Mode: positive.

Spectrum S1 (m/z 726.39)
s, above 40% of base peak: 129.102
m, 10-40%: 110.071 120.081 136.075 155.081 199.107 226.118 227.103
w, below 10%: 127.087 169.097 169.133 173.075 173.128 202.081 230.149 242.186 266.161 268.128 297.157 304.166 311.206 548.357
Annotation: Small ions: 173.128 C8H17N2O2+, 155.081 C7H11N2O2+, 136.075 C8H10NO+, 129.102 C6H13N2O+, 127.087 C6H11N2O+, 120.081 C8H10N+. Eluted at 2.9 min.

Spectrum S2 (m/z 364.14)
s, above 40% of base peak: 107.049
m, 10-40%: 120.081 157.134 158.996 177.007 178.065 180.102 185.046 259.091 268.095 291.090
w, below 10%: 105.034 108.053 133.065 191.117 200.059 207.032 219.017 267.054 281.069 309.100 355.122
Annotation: Small ions: 157.134 C8H17N2O+, 120.081 C8H10N+, 107.049 C7H7O+. Eluted at 2.9 min.

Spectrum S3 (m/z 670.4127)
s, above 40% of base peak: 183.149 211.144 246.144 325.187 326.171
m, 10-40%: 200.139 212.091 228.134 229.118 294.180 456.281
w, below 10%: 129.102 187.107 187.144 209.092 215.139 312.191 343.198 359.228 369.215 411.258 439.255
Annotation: Small ions: 129.102 C6H13N2O+. Eluted at 2.9 min.

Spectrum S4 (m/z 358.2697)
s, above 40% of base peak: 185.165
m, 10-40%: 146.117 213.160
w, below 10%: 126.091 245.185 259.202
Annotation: Small ions: 146.117 C7H16NO2+. Eluted at 2.9 min.

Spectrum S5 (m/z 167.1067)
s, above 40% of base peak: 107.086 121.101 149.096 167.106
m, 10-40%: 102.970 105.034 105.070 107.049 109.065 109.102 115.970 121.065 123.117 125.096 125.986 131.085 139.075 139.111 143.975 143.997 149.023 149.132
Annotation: Small ions: 149.096 C10H13O+, 125.096 C8H13O+, 123.117 C9H15+, 121.101 C9H13+, 121.065 C8H9O+, 109.065 C7H9O+, 107.086 C8H11+, 107.049 C7H7O+, 105.070 C8H9+. Eluted at 3.0 min.

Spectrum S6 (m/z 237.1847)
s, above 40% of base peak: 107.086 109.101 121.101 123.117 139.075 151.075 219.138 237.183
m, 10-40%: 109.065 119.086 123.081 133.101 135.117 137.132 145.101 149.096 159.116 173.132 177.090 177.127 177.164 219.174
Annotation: Small ions: 149.096 C10H13O+, 137.132 C10H17+, 135.117 C10H15+, 133.101 C10H13+, 123.117 C9H15+, 123.081 C8H11O+, 121.101 C9H13+, 119.086 C9H11+, 109.101 C8H13+, 109.065 C7H9O+, 107.086 C8H11+. Eluted at 3.0 min.

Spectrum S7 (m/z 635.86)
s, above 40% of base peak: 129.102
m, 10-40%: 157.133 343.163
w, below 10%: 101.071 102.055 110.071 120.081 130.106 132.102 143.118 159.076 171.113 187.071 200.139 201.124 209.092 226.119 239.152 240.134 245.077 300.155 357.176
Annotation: Small ions: 157.133 C8H17N2O+, 143.118 C7H15N2O+, 129.102 C6H13N2O+, 101.071 C4H9N2O+. Eluted at 3.0 min.

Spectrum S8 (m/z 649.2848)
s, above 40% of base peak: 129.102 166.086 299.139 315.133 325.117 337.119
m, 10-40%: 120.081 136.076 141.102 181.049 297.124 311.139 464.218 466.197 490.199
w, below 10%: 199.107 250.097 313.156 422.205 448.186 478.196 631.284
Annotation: Small ions: 136.076 C8H10NO+, 129.102 C6H13N2O+, 120.081 C8H10N+. Eluted at 3.0 min.

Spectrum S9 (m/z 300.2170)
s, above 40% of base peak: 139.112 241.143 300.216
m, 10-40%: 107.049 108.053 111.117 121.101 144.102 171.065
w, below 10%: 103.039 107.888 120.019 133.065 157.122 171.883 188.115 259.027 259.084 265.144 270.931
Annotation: Small ions: 144.102 C7H14NO2+, 139.112 C9H15O+, 121.101 C9H13+, 111.117 C8H15+. Eluted at 3.1 min.

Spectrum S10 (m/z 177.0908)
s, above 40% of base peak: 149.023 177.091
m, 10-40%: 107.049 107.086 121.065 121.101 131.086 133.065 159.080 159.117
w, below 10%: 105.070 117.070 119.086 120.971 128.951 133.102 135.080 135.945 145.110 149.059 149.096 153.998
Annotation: Small ions: 149.096 C10H13O+, 135.080 C9H11O+, 133.102 C10H13+, 131.086 C10H11+, 121.101 C9H13+, 121.065 C8H9O+, 119.086 C9H11+, 117.070 C9H9+, 107.086 C8H11+, 107.049 C7H7O+, 105.070 C8H9+. Eluted at 3.1 min.

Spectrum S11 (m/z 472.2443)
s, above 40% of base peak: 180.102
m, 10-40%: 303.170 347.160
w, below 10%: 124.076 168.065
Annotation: Unassigned. Eluted at 3.2 min.

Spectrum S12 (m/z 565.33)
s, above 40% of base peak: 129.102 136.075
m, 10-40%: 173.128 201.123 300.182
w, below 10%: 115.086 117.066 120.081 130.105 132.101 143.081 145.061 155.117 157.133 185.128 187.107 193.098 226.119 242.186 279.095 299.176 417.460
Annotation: Small ions: 173.128 C8H17N2O2+, 145.061 C5H9N2O3+, 136.075 C8H10NO+, 129.102 C6H13N2O+, 120.081 C8H10N+, 117.066 C4H9N2O2+. Eluted at 3.3 min.

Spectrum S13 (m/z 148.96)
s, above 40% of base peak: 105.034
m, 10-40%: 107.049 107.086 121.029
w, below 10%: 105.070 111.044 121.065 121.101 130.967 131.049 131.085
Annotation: Unknown. Eluted at 3.3 min.

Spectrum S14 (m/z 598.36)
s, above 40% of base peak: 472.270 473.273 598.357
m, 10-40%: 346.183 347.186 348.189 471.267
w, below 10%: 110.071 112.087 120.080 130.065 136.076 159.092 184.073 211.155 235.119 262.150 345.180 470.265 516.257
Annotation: Small ions: 159.092 C10H11N2+, 136.076 C8H10NO+, 130.065 C9H8N+. Eluted at 3.3 min.

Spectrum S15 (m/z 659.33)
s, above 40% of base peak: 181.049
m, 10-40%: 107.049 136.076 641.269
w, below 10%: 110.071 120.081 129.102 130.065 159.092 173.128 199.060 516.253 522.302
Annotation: Small ions: 159.092 C10H11N2+, 136.076 C8H10NO+, 130.065 C9H8N+, 129.102 C6H13N2O+, 107.049 C7H7O+. Eluted at 3.3 min.

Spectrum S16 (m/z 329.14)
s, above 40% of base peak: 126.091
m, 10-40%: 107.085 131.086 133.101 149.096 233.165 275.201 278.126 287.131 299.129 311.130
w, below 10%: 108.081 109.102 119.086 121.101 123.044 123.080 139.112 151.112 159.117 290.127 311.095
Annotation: Small ions: 159.117 C12H15+, 151.112 C10H15O+, 149.096 C10H13O+, 139.112 C9H15O+, 133.101 C10H13+, 131.086 C10H11+, 126.091 C7H12NO+, 123.080 C8H11O+, 123.044 C7H7O2+, 121.101 C9H13+, 119.086 C9H11+, 109.102 C8H13+, 108.081 C7H10N+, 107.085 C8H11+. Eluted at 3.4 min.

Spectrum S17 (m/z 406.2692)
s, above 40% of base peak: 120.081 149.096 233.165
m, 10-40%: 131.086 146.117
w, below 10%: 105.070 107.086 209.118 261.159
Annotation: Small ions: 149.096 C10H13O+, 146.117 C7H16NO2+, 131.086 C10H11+, 120.081 C8H10N+, 107.086 C8H11+, 105.070 C8H9+. Eluted at 3.4 min.

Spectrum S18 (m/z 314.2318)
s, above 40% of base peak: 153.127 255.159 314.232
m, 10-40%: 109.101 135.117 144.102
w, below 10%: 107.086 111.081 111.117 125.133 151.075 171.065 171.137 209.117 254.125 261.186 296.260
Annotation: Small ions: 153.127 C10H17O+, 144.102 C7H14NO2+, 135.117 C10H15+, 125.133 C9H17+, 111.117 C8H15+, 109.101 C8H13+. Eluted at 3.4 min.

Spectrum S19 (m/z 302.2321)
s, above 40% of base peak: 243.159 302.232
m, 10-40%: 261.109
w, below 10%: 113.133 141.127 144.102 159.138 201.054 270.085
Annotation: Small ions: 159.138 C9H19O2+, 144.102 C7H14NO2+, 141.127 C9H17O+, 113.133 C8H17+. Eluted at 3.5 min.

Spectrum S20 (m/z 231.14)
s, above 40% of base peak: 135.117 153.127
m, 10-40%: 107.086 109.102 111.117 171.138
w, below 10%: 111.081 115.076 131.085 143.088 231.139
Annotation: Small ions: 171.138 C10H19O2+, 153.127 C10H17O+, 111.117 C8H15+, 111.081 C7H11O+, 109.102 C8H13+, 107.086 C8H11+. Eluted at 3.5 min.

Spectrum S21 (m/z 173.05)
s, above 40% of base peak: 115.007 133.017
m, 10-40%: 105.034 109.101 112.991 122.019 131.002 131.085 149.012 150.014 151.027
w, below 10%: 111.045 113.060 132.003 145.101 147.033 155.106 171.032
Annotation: Unassigned. Eluted at 3.6 min.

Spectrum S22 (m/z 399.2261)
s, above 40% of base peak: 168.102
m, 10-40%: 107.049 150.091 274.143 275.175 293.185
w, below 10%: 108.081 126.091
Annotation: Small ions: 150.091 C9H12NO+, 108.081 C7H10N+, 107.049 C7H7O+. Eluted at 3.7 min.

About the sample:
The study covers: Homo sapiens, Felis catus
Mass spectrometer: qExactive
Study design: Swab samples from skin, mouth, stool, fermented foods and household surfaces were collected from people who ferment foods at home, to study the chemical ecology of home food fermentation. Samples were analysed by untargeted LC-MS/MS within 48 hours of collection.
Extract: 70% methanol swab extract
Method: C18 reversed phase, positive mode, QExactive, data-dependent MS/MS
Project: Fermentation Festival Samples GNPS
Keywords: Fermentation
